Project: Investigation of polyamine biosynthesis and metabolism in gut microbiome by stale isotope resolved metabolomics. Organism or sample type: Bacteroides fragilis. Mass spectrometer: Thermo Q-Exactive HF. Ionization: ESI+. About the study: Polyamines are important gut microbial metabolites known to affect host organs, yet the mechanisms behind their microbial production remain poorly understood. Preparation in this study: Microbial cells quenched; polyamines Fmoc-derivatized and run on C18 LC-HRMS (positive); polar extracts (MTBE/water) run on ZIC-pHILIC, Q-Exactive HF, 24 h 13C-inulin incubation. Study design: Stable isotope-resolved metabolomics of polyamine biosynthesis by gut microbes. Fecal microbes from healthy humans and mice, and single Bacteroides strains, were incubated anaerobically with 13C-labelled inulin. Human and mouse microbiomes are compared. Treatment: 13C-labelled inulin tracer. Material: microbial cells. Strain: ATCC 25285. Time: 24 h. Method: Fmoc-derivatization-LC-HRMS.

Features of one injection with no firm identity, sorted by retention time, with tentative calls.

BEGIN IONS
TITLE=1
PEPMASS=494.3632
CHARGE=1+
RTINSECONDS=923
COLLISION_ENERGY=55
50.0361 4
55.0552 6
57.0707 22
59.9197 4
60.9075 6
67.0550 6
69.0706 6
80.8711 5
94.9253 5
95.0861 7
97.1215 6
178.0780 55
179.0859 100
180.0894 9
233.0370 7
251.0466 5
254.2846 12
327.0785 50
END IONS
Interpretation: Low-mass fragments fit 95.0861 C7H11+, 69.0706 C5H9+, 67.0550 C5H7+. Formula: undetermined. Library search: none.

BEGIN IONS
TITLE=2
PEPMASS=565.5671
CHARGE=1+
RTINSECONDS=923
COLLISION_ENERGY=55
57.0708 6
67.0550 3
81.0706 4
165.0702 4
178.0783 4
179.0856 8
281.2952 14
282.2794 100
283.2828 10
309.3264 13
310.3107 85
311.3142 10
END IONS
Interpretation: Ion formula C36H73N2O2+; adduct and structure open.

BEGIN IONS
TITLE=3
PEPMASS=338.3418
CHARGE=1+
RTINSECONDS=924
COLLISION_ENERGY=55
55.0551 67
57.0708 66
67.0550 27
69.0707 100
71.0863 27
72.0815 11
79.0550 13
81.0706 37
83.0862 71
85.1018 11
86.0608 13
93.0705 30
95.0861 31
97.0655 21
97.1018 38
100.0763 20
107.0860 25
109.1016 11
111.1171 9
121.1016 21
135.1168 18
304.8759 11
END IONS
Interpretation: Tentatively the lipid FA 22:1 amide (C22H43NO, [M+H]+). Confidence 0.56.
Annotated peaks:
135.1168 C10H15+
121.1016 C9H13+
111.1171 C8H15+
109.1016 C8H13+
107.0860 C8H11+
100.0763 C5H10NO+
97.1018 C7H13+
97.0655 C6H9O+
95.0861 C7H11+
93.0705 C7H9+
86.0608 C4H8NO+
85.1018 C6H13+
83.0862 C6H11+
81.0706 C6H9+
79.0550 C6H7+
72.0815 C4H10N+
71.0863 C5H11+
69.0707 C5H9+
67.0550 C5H7+
57.0708 C4H9+
55.0551 C4H7+

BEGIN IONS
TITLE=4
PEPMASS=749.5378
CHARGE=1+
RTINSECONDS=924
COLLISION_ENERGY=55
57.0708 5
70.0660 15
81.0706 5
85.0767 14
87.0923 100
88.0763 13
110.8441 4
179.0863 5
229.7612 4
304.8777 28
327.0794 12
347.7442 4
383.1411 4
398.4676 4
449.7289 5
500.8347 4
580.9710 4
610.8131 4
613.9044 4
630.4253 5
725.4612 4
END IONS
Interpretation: Low-mass fragments fit 88.0763 C4H10NO+, 87.0923 C4H11N2+, 85.0767 C4H9N2+, 70.0660 C4H8N+. Ranked ion formulas (unconfirmed): C36H73N6O10+ (score 0.32, explains 56%). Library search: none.

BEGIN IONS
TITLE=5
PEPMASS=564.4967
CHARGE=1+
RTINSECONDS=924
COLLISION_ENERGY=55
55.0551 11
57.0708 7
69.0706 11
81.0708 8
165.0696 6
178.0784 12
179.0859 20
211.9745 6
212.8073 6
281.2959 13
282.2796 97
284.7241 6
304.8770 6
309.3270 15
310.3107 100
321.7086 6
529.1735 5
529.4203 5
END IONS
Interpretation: Low-mass fragments fit 81.0708 C6H9+, 69.0706 C5H9+. Formula: undetermined. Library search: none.

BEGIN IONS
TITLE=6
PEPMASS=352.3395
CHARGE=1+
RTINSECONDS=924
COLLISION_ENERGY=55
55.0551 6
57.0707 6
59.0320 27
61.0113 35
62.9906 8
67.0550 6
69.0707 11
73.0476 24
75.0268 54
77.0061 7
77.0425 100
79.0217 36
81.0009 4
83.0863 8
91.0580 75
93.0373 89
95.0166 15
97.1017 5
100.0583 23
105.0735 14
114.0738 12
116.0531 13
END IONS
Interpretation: Low-mass fragments fit 83.0863 C6H11+, 69.0707 C5H9+, 67.0550 C5H7+. Formula: undetermined. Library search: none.

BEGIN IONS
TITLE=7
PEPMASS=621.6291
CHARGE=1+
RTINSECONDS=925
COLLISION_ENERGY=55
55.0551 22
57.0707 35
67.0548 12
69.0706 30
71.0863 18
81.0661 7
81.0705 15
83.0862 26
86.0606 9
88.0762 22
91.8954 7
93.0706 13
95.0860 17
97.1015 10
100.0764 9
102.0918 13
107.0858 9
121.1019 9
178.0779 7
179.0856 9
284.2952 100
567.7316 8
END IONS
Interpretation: C40H81N2O2+; most likely C40H80N2O2 as [M+H]+. No structure assigned. This scan alone may not settle the call. Confidence 0.71.
Chance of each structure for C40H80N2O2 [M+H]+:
31% N-[4-(octadecanoylamino)butyl]octadecanamide, CCCCCCCCCCCCCCCCCC(=O)NCCCCNC(=O)CCCCCCCCCCCCCCCCC
69% none of these
Annotated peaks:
284.2952 C18H38NO+
121.1019 C9H13+
107.0858 C8H11+
102.0918 C5H12NO+
100.0764 C5H10NO+
97.1015 C7H13+
95.0860 C7H11+
93.0706 C7H9+
88.0762 C4H10NO+
86.0606 C4H8NO+
83.0862 C6H11+
81.0705 C6H9+
71.0863 C5H11+
69.0706 C5H9+
67.0548 C5H7+
57.0707 C4H9+
55.0551 C4H7+

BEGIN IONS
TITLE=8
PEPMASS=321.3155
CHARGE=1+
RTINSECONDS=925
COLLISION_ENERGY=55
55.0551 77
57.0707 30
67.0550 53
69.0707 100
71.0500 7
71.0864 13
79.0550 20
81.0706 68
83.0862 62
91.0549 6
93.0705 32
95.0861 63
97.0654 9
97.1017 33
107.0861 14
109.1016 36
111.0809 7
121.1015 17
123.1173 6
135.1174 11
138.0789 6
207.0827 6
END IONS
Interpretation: C22H41O+; most likely C22H42O2 as [M+H-H2O]+. No structure assigned. Likely class: Fatty Acyls. Confidence 0.84.
Annotated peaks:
135.1174 C10H15+
123.1173 C9H15+
121.1015 C9H13+
111.0809 C7H11O+
109.1016 C8H13+
107.0861 C8H11+
97.1017 C7H13+
97.0654 C6H9O+
95.0861 C7H11+
93.0705 C7H9+
91.0549 C7H7+
83.0862 C6H11+
81.0706 C6H9+
79.0550 C6H7+
71.0864 C5H11+
71.0500 C4H7O+
69.0707 C5H9+
67.0550 C5H7+
57.0707 C4H9+
55.0551 C4H7+

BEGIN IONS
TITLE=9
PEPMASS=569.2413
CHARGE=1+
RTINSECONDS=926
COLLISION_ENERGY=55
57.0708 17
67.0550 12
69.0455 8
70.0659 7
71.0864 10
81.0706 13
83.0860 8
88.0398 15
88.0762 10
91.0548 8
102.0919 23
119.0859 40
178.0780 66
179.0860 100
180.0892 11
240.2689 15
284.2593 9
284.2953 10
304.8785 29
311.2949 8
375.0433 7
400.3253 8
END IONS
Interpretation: C35H34N2NaO4+; most likely C35H34N2O4 as [M+Na]+. No structure assigned. This ion alone may not settle the call. Confidence 0.81.
Annotated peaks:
179.0860 C14H11+
178.0780 C14H10+•
119.0859 C9H11+
102.0919 C5H12NO+
91.0548 C7H7+
88.0762 C4H10NO+
88.0398 C3H6NO2+
83.0860 C6H11+
81.0706 C6H9+
71.0864 C5H11+
70.0659 C4H8N+
69.0455 C3H5N2+
67.0550 C5H7+
57.0708 C4H9+

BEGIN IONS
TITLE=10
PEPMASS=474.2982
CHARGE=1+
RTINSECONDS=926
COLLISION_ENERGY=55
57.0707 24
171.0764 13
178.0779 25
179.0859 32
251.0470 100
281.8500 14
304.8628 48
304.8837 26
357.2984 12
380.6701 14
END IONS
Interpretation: C29H41NNaO3+; most likely C29H41NO3 as [M+Na]+. No structure assigned. Likely class: Fluorenes. This ion alone may not settle the call. Confidence 0.88.
Annotated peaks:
179.0859 C14H11+
178.0779 C14H10+•
57.0707 C4H9+

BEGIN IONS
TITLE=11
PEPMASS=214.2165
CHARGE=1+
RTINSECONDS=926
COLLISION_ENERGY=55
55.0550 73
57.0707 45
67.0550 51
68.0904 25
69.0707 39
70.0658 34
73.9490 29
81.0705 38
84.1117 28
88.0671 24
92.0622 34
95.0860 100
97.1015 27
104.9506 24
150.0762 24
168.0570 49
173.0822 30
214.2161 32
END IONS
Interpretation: Best ion formula, uncertain: C13H28NO+. Confidence 0.79.
Chance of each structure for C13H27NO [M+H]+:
5% 1-aminotridec-3-en-2-ol, CCCCCCCCCC=CC(O)CN
3% 1-aminotridec-4-en-2-ol, CCCCCCCCC=CCC(O)CN
3% CCCCCCCC1CCC(O)C(C)N1 (in silico)
89% none of these
Annotated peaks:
214.2161 C13H28NO+ (precursor)
97.1015 C7H13+
95.0860 C7H11+
81.0705 C6H9+
70.0658 C4H8N+
69.0707 C5H9+
67.0550 C5H7+
57.0707 C4H9+
55.0550 C4H7+

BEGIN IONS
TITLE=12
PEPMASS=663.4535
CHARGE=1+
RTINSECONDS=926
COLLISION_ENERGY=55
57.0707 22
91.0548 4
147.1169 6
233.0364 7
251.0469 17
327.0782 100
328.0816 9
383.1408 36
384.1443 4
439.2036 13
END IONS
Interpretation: C42H64O4P+; most likely C42H63O4P as [M+H]+. No structure assigned.

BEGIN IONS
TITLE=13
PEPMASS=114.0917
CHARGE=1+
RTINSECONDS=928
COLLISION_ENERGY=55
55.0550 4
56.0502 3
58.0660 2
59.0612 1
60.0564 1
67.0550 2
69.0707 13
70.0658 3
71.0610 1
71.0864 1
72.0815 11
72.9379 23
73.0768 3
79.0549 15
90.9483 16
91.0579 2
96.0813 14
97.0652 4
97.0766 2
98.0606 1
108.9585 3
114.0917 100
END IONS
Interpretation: Ion formula C6H12NO+; adduct and structure open. Confidence 1.00.
Annotated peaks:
114.0917 C6H12NO+ (precursor)
98.0606 C5H8NO+
97.0652 C6H9O+
96.0813 C6H10N+
79.0549 C6H7+
72.0815 C4H10N+
71.0864 C5H11+
70.0658 C4H8N+
69.0707 C5H9+
67.0550 C5H7+
58.0660 C3H8N+
56.0502 C3H6N+
55.0550 C4H7+

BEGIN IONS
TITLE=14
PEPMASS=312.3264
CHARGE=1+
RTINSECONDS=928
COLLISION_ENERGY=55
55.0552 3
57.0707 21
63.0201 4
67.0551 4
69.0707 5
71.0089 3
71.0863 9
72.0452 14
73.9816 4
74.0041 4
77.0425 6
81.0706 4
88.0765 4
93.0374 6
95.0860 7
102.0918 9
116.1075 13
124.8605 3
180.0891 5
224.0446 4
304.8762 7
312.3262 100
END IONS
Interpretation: Best ion formula, uncertain: C20H42NO+. Confidence 0.87.
Chance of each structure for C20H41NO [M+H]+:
25% Icosanamide, CCCCCCCCCCCCCCCCCCCC(N)=O
6% N,N-dimethyloctadecanamide, CCCCCCCCCCCCCCCCCC(=O)N(C)C
69% none of these
Annotated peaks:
312.3262 C20H42NO+ (precursor)
116.1075 C6H14NO+
102.0918 C5H12NO+
95.0860 C7H11+
88.0765 C4H10NO+
81.0706 C6H9+
72.0452 C3H6NO+
71.0863 C5H11+
69.0707 C5H9+
67.0551 C5H7+
57.0707 C4H9+
55.0552 C4H7+

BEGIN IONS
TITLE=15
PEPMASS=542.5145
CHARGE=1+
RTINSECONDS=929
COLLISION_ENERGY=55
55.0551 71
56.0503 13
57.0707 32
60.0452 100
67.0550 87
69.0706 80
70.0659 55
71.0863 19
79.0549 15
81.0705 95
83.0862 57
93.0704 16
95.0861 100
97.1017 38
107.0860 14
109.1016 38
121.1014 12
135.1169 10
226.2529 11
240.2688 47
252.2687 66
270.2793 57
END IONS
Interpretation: C33H68NO4+; most likely C33H67NO4 as [M+H]+. No structure assigned. Likely class: Sphingolipids. Confidence 0.97.
Annotated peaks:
240.2688 C16H34N+
135.1169 C10H15+
121.1014 C9H13+
109.1016 C8H13+
107.0860 C8H11+
97.1017 C7H13+
95.0861 C7H11+
93.0704 C7H9+
83.0862 C6H11+
81.0705 C6H9+
79.0549 C6H7+
71.0863 C5H11+
70.0659 C4H8N+
69.0706 C5H9+
67.0550 C5H7+
60.0452 C2H6NO+
57.0707 C4H9+
56.0503 C3H6N+
55.0551 C4H7+
